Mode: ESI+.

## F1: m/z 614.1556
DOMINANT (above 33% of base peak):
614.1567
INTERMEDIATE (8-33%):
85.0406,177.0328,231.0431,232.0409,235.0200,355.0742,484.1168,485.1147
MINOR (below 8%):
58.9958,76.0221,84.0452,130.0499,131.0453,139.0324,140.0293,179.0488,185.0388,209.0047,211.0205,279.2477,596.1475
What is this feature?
Precursor loses H2O to 596.1475, C5H7NO3 to 485.1147. Elutes at 14.1 min. CE 40.

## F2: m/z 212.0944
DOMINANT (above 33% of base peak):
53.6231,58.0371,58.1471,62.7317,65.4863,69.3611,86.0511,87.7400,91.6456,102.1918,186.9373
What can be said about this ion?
Composition C7H18NO4S+; not identified further. A better scan would help confirm this. Much of the strong signal is not assigned to this ion. Elutes at 14.2 min. CE 40.

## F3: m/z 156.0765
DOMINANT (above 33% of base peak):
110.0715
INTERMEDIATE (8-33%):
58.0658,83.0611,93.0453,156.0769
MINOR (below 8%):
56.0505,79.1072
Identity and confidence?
[M+H]+ of C6H9N3O2; probably histidine, NC(Cc1c[nH]cn1)C(=O)O or a near isomer. Likely class: Carboxylic acids and derivatives. Confidence 0.80. Elutes at 15.0 min. CE 40.
Ranked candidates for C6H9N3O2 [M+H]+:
  histidine, NC(Cc1c[nH]cn1)C(=O)O, p=44%
  none of these, p=56%
Fragment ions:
  156.0769: C6H10N3O2+ (precursor)
  110.0715: C5H8N3+
  93.0453: C5H5N2+
  83.0611: C4H7N2+
  58.0658: C3H8N+
  56.0505: C3H6N+

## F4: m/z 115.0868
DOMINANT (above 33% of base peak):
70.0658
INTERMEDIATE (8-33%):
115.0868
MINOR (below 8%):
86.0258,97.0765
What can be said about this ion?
C5H11N2O+; most likely C5H10N2O as [M+H]+. No structure assigned. Likely class: Carboxylic acids and derivatives. Confidence 0.78. Elutes at 17.2 min. CE 40.
Ranked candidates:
  Ornithine, NCCCC(N)C(=O)O as [M+H-H2O]+, p=15%
  prolinamide, NC(=O)C1CCCN1 as [M+H]+, p=3%
  none of these, p=82%
Fragment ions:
  115.0868: C5H11N2O+ (precursor)
  97.0765: C5H9N2+
  70.0658: C4H8N+

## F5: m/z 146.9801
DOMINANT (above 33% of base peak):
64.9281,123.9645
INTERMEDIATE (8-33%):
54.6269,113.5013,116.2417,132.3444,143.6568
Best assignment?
Likely inorganic or metal-containing ion. Confidence 0.80. Elutes at 17.8 min. CE 40.

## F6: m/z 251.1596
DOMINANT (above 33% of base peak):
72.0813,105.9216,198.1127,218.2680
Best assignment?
Ion formula probably C10H23N2O5+. Confidence 0.51. Elutes at 18.0 min. CE 40.
Fragment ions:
  198.1127: C10H16NO3+
  72.0813: C4H10N+

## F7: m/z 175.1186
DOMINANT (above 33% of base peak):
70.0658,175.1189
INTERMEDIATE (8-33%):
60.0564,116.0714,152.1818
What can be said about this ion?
[M+H]+ of C6H14N4O2; a weak lead is Arginine, NC(N)=NCCCC(N)C(=O)O or something close to it. Confidence 0.52. Elutes at 19.4 min. CE 40.
Ranked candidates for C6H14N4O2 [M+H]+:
  Arginine, NC(N)=NCCCC(N)C(=O)O, p=44%
  none of these, p=56%
Fragment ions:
  175.1189: C6H15N4O2+ (precursor)
  116.0714: C5H10NO2+
  70.0658: C4H8N+

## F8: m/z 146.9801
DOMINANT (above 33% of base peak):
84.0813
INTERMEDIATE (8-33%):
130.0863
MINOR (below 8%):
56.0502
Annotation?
No annotation. The spectrum may be mixed. Elutes at 19.4 min. CE 40.

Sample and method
Instrument: Thermo Q Exactive Orbitrap
Study design: Cell culture medium (DMEM with 10% fetal bovine serum) was treated with or without hydrogen peroxide to find catabolic products of tryptophan. The metabolomes of treated and untreated medium were compared by untargeted LC-MS.
Preparation in this study: DMEM plus 10% FBS, with or without 0.2 mM hydrogen peroxide for 30 min, frozen, extracted with methanol plus amino acid internal standards, dried, reconstituted. ZIC-pHILIC column, Q Exactive Orbitrap.
Run type: medium control
Treatment: untreated
Material: DMEM with 10% fetal bovine serum
This injection: group: NT
Title: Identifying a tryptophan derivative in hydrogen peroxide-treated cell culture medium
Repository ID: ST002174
